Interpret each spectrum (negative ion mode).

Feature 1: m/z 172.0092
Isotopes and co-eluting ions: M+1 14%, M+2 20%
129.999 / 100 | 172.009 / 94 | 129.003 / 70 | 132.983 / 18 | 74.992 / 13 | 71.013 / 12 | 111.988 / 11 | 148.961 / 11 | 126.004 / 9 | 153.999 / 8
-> Tentative composition C3H8O6P-. What was isolated is the M+1 isotope of that ion. Retention 759 s. Collision energy 35.

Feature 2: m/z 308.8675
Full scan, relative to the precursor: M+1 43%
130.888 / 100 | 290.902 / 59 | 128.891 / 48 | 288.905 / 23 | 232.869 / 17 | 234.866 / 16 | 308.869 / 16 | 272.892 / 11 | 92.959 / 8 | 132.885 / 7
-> Reads as inorganic or metal-containing ion. Estimated probability 0.65. Retention 607 s. Collision energy 35.

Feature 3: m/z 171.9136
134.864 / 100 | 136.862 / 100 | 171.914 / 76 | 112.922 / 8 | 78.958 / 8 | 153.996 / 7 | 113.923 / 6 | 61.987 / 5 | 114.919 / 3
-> Reads as inorganic or metal-containing ion. Estimated probability 0.80. Retention 690 s. Collision energy 35.

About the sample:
Instrument: Q Exactive
Preparation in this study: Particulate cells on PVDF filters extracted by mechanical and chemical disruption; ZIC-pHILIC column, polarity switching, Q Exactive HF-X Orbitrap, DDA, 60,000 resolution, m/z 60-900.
Treatment: 13C7,15N-labelled homarine
Time: 96 hours
Material: marine particulate matter on filter
Dose: 90 nM
Method: HILIC negative mode DDA
Setting: Puget Sound seawater, 8 m depth, summer
Latitude and longitude as deposited: 48.15 N, 123.01 W
Dataset: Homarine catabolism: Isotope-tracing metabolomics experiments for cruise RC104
